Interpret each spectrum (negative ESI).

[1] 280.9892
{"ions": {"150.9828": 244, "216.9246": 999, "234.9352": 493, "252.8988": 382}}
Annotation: Reads as inorganic or metal-containing ion. The spectrum may be mixed. It comes off at 3.9 min. Collision energy 40.

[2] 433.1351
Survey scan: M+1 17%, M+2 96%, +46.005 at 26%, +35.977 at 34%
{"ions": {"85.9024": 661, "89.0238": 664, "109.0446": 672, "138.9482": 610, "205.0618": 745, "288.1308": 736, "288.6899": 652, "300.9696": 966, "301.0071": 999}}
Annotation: Tentative composition C18H25O12-. This scan alone may not settle the call. Some main peaks are unassigned, so the spectrum may be mixed. It comes off at 4.0 min. Collision energy 40.

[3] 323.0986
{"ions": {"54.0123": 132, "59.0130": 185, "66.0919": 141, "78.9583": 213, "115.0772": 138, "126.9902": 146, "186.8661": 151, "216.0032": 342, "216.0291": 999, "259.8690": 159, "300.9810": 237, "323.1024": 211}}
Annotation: Ion formula C12H19O10-; adduct and structure open. This scan alone may not settle the call. The spectrum may be mixed. It comes off at 4.0 min. Collision energy 40.

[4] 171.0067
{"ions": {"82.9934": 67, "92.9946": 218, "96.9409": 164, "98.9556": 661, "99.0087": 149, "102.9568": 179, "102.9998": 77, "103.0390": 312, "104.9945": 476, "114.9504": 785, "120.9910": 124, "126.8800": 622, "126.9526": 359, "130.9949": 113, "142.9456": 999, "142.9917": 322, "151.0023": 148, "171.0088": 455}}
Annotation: Unassigned. The spectrum may be mixed. It comes off at 3.9 min. Collision energy 40.

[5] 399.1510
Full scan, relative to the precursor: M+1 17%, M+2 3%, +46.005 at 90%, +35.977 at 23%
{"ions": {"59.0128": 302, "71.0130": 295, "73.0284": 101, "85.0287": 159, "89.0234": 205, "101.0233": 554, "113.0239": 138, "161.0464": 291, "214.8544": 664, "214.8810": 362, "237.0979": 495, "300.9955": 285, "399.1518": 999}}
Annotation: No annotation. It comes off at 3.9 min. Collision energy 40.

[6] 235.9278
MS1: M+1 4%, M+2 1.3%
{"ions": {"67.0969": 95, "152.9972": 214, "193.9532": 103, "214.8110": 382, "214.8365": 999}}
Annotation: Reads as inorganic or metal-containing ion. It comes off at 3.9 min. Collision energy 40.

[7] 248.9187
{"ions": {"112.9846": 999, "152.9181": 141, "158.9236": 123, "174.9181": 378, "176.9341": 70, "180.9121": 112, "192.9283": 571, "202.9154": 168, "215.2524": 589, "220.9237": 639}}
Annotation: Reads as inorganic or metal-containing ion. The spectrum may be mixed. It comes off at 4.0 min. Collision energy 40.

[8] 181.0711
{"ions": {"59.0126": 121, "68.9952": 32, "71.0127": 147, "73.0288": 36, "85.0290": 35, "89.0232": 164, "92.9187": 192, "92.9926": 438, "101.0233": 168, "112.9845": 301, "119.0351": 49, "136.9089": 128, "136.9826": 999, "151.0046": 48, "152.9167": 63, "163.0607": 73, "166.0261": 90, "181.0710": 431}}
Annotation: Ion formula C6H13O6-; adduct and structure open. This scan alone may not settle the call. Some main peaks are unassigned, so the spectrum may be mixed. The spectrum may be mixed. It comes off at 3.9 min. Collision energy 40.

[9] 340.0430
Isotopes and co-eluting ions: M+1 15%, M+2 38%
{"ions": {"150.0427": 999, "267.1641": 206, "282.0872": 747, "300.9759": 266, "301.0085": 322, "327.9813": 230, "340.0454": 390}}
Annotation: Tentative composition C10H12ClN5NaO5-. Another ion of the same compound would help confirm this. Some main peaks are unassigned, so the spectrum may be mixed. It comes off at 4.0 min. Collision energy 40.

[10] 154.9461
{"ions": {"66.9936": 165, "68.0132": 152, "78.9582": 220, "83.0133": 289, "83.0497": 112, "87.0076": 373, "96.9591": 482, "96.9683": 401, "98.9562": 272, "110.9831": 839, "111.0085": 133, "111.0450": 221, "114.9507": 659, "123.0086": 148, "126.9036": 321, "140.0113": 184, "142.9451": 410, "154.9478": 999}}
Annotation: No annotation. The spectrum may be mixed. It comes off at 4.0 min. Collision energy 40.

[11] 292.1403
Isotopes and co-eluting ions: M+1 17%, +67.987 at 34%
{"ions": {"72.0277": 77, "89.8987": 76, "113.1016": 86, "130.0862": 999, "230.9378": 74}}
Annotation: Ion C12H22NO7-, likely [M-H]- of C12H23NO7; structure open. It comes off at 3.9 min. Collision energy 40.
Possible structures for C12H23NO7 [M-H]- (probability): CC(C)CC(N)C(=O)OC1C(O)C(O)OC(CO)C1O, p=0.14; CC(C)CC(N)C(=O)OCC1OC(O)C(O)C(O)C1O, p=0.06; CCC(C)C(N)C(=O)OC1C(O)C(O)OC(CO)C1O, p=0.04; other, p=0.76
Peak assignments: 130.0862 C6H12NO2-

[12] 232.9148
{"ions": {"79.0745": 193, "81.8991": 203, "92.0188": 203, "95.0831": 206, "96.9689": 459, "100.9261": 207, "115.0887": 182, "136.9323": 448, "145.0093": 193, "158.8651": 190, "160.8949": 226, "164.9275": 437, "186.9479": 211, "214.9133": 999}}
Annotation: Reads as inorganic or metal-containing ion. The spectrum may be mixed. It comes off at 3.9 min. Collision energy 40.

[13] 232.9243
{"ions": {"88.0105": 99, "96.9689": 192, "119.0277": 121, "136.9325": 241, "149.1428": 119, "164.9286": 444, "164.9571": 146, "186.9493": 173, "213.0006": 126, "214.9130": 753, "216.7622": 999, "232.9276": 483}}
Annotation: Reads as inorganic or metal-containing ion. The spectrum may be mixed. It comes off at 3.9 min. Collision energy 40.

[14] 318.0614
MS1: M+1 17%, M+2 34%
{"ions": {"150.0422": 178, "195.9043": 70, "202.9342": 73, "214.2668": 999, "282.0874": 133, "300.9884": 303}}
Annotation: Tentative composition C10H13ClN5O5-. This scan alone may not settle the call. Some main peaks are unassigned, so the spectrum may be mixed. It comes off at 4.0 min. Collision energy 40.

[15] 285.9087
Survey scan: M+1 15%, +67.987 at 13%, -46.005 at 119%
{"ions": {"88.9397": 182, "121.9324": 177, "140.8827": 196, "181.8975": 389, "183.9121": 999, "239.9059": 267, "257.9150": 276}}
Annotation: Reads as inorganic or metal-containing ion. It comes off at 3.9 min. Collision energy 40.

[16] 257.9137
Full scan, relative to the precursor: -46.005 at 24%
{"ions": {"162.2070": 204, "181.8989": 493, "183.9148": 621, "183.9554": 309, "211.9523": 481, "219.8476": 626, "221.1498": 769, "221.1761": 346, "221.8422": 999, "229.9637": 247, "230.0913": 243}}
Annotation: Reads as inorganic or metal-containing ion. It comes off at 4.0 min. Collision energy 40.

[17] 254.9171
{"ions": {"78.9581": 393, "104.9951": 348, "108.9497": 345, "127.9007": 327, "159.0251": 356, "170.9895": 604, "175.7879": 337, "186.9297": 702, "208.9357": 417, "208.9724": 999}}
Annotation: Reads as inorganic or metal-containing ion. The spectrum may be mixed. It comes off at 4.0 min. Collision energy 40.

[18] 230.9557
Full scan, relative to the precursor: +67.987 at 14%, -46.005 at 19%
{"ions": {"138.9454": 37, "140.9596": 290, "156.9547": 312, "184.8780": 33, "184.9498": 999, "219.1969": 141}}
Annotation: Reads as inorganic or metal-containing ion. It comes off at 4.0 min. Collision energy 40.

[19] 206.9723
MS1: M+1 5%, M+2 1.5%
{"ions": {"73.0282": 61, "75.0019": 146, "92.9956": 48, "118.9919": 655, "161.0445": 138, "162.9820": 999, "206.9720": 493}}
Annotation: Precursor loses CO2 to 162.9820. It comes off at 3.9 min. Collision energy 40.

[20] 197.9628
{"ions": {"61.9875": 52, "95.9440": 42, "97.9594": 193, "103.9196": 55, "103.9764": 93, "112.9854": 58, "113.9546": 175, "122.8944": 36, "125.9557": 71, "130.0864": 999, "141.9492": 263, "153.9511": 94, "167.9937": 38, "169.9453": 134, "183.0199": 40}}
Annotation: Reads as inorganic or metal-containing ion. The spectrum may be mixed. It comes off at 3.9 min. Collision energy 40.

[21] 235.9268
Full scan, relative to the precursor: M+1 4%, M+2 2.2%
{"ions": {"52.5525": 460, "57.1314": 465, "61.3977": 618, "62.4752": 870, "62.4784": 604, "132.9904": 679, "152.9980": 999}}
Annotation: Reads as inorganic or metal-containing ion. This scan alone may not settle the call. It comes off at 4.0 min. Collision energy 40.

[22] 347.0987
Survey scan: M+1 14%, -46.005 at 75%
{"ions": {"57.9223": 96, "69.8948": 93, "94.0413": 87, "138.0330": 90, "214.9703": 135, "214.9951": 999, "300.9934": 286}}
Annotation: Tentative composition C14H19O10-. Another ion of the same compound would help confirm this. Some main peaks are unassigned, so the spectrum may be mixed. It comes off at 4.0 min. Collision energy 40.

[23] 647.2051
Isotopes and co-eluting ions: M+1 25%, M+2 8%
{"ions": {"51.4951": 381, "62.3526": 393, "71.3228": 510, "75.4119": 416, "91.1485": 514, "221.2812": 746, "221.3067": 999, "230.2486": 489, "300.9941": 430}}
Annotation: Tentative composition C24H39O20-. This scan alone may not settle the call. Some main peaks are unassigned, so the spectrum may be mixed. It comes off at 4.0 min. Collision energy 40.

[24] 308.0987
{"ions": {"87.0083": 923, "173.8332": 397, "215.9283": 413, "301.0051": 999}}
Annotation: Tentative composition C11H18NO9-. Some main peaks are unassigned, so the spectrum may be mixed. It comes off at 4.0 min. Collision energy 40.

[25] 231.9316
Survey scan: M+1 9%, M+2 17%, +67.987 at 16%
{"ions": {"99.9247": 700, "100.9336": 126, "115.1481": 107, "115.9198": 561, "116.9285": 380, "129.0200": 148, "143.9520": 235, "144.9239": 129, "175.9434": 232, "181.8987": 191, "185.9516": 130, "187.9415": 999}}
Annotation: Reads as inorganic or metal-containing ion. It comes off at 4.0 min. Collision energy 40.

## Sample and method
Organism: Triticum aestivum
Mass spectrometer: Thermo Q Exactive HF-X Orbitrap
Preparation in this study: Grains (100 mg) ground in liquid nitrogen, extracted with 80% methanol, diluted to 53% methanol. Hypersil Gold C18 column, 12-min gradient, Q Exactive HF-X, positive and negative polarity.
Material: grain
Method: negative polarity, C18
Strain: Zhoumai 22
Extract: 80% methanol
Sample metadata: sample source: wheat grains
Title: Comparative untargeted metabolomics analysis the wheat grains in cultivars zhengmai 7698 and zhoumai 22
